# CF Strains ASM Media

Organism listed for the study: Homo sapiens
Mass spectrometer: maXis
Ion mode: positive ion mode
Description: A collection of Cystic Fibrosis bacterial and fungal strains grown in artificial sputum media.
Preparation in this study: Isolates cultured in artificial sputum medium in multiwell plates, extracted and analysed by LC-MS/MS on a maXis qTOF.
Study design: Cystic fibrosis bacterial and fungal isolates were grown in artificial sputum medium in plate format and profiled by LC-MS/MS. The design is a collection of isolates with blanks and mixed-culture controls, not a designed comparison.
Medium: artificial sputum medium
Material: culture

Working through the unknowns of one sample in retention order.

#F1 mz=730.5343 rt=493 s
strong (>30%): 184.076 [C12H10NO+]
medium (5-30%): 591.532 [C38H71O4+] 589.516 [C38H69O4+] 590.532 133.098 519.258 151.969 592.541 86.094 260.165 [C16H22NO2+] 284.158 255.140 [C17H19O2+] 109.102 [C8H13+] 293.046 275.202 [C18H27O2+] 225.118 415.261 [C22H40O5P+] 591.290 714.275 498.301 617.344 670.350 62.901 359.207 613.557 713.483 715.582 200.190
Tentative composition C40H77NO8P+. Estimated probability 0.58.

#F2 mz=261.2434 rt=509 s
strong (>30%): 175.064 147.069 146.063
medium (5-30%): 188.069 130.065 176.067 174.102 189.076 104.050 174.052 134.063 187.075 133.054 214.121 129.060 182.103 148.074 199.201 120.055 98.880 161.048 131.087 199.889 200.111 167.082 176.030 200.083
No confident match or formula.

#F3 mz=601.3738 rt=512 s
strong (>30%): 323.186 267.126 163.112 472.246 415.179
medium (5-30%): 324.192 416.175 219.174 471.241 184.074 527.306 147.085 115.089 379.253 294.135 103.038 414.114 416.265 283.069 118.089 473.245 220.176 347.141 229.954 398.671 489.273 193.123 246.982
Tentative composition C35H53O8+. This scan alone may not settle the call. Much of the strong signal is not assigned to this ion.

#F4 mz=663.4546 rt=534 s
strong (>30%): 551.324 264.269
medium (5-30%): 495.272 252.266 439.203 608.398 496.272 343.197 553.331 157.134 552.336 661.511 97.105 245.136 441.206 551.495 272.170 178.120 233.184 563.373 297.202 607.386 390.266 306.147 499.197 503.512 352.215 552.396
The ion is C42H64O4P+. This scan alone may not settle the call. Much of the strong signal is not assigned to this ion.

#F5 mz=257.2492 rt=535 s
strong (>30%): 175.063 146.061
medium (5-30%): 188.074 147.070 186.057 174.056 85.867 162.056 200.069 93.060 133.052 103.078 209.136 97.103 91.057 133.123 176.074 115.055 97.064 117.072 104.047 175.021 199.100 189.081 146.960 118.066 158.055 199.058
Tentative composition C16H33O2+. This scan alone may not settle the call. Much of the strong signal is not assigned to this ion.

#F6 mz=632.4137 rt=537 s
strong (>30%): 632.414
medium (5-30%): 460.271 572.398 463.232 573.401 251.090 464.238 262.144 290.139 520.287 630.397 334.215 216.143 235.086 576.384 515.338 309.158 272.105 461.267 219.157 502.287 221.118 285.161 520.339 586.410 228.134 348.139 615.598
Neutral losses: CH2O2 to 586.410. Tentative formulas, best first: C31H58N3O10+ (91% of fragment height).

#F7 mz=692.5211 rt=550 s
strong (>30%): 551.503 [C35H67O4+] 549.484 552.504 239.241
medium (5-30%): 389.251 553.515 503.310 220.220 461.305 [C24H46O6P+] 550.493 [C31H69NO4P+] 689.432 690.440 232.157 282.299 233.190 [C16H25O+] 333.300 [C19H41O4+] 117.091 [C6H13O2+] 119.139 221.224 255.165 184.071 240.271 [C16H34N+] 281.260 282.271 374.012 389.163 394.325 655.507
Tentative composition C37H75NO8P+. Estimated probability 0.80.

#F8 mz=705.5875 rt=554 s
strong (>30%): 184.076 [C12H10NO+]
medium (5-30%): 185.079 564.507 563.512 125.003 311.998 540.853 110.107 446.971 703.573 151.152 325.289 [C24H37+] 180.828 109.102 [C8H13+] 117.089 123.117 [C9H15+] 132.136 233.221 [C12H29N2O2+] 299.248 465.302 509.321 523.465 89.057 267.283
weak (<5%): 561.493 605.558 111.119 366.200
Probably SM 34:0;O2, C39H81N2O6P, as [M+H]+. Estimated probability 0.74.

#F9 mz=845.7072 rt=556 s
strong (>30%): 184.075
medium (5-30%): 661.612 662.614 185.079 575.503 87.097 845.710 [C48H98N2O7P+ (precursor)] 703.664 87.039 842.655 565.552 172.953 184.126 659.647 663.618 828.680 [C48H95NO7P+ (loss of NH3)] 299.260 589.510 841.559 163.146 255.244 [C15H31N2O+] 266.280
weak (<5%): 404.236 333.170 467.306 641.546 781.648 [C47H90O6P+ (loss of CH8N2O)] 843.701
Tentative composition C48H98N2O7P+. Estimated probability 0.57.

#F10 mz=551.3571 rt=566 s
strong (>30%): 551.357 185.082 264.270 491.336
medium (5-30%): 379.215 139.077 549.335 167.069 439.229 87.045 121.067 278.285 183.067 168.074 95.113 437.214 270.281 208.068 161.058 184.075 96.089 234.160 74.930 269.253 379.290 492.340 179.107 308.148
Tentative composition C29H52NaO8+. This scan alone may not settle the call.

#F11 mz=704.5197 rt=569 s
strong (>30%): 184.075 [C12H10NO+]
medium (5-30%): 563.506 [C36H67O4+] 605.555 564.508 [C32H71NO4P+] 225.219 185.080 606.550 [C38H72NO4+ (loss of H3PO4)] 149.133 [C11H17+] 342.310 144.081 [C10H10N+] 267.043 166.135 86.098 107.085 [C8H11+] 240.987 183.064 [C9H11O4+] 537.613 112.121 518.551 100.121 125.000 [C2H6O4P+] 79.054 [C6H7+] 97.068 264.263 397.125 497.862 115.078 294.283
Tentative composition C38H75NO8P+. Estimated probability 0.86.

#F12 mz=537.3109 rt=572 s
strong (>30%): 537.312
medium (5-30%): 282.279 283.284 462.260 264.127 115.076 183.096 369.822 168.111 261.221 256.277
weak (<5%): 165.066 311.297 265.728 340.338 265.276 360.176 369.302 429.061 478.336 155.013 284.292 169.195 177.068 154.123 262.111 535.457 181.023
Tentative composition C33H42N2NaO3+. This ion alone may not settle the call.

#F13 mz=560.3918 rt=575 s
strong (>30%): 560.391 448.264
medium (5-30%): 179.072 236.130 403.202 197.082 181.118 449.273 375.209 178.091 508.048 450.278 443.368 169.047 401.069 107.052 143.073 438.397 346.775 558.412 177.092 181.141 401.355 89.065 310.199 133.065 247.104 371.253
Tentative composition C31H55NNaO6+. This scan alone may not settle the call.

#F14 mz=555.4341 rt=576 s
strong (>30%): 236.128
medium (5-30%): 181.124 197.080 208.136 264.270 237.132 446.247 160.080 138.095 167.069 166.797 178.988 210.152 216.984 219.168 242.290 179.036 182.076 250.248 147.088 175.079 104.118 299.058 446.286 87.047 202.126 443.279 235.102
Low-mass fragments fit 104.118 C4H14N3+.

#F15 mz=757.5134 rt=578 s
strong (>30%): 184.075 [C12H10NO+]
medium (5-30%): 380.169 186.124 436.233 175.137 233.178 117.093 215.146 755.540 477.322 429.303 [C27H41O4+] 656.586 661.622 573.468 516.338 378.156 738.618
weak (<5%): 331.206 749.772 332.209 [C16H30NO6+] 576.561 659.584 447.300 207.151 185.093 741.484 [C39H70N2O9P+ (loss of CH4)] 160.941 231.161
A weak lead: LPS 34:5, C40H70NO9P, [M+NH4]+. Estimated probability 0.64.

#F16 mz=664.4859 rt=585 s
strong (>30%): 264.270 [C18H34N+] 523.472 [C33H63O4+] 661.463
medium (5-30%): 87.043 [C4H7O2+] 282.281 [C18H36NO+] 283.287 262.251 [C18H32N+] 252.264 109.100 [C8H13+] 265.272 436.841 524.479 662.469 495.257 149.135 601.437 289.189 299.261 417.244 266.273 622.529 129.058 445.328 139.123 165.188 149.060 [C9H9O2+] 326.211 443.100
Tentative composition C35H71NO8P+. This scan alone may not settle the call. Estimated probability 0.55.

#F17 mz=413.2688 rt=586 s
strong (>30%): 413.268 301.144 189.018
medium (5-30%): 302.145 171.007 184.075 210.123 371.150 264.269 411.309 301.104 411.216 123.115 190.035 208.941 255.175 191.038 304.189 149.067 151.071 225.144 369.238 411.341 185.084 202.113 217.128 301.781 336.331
Tentatively Diisooctyl phthalate, CC(C)CCCCCOC(=O)c1ccccc1C(=O)OCCCCCC(C)C or a related isomer (C24H38O4, [M+Na]+).

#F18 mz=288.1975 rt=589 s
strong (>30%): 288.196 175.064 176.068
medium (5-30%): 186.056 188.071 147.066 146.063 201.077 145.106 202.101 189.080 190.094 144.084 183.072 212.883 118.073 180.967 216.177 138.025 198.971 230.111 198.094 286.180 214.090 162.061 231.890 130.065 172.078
Tentative composition C18H26NO2+.

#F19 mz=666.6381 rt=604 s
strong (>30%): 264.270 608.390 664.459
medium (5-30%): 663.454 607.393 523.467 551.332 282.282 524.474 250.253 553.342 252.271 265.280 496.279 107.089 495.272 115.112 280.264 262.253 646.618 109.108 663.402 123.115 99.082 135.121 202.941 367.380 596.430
A weak lead: Cer 42:1;O3, C42H83NO4, [M+H]+. Much of the strong signal is not assigned to this ion.
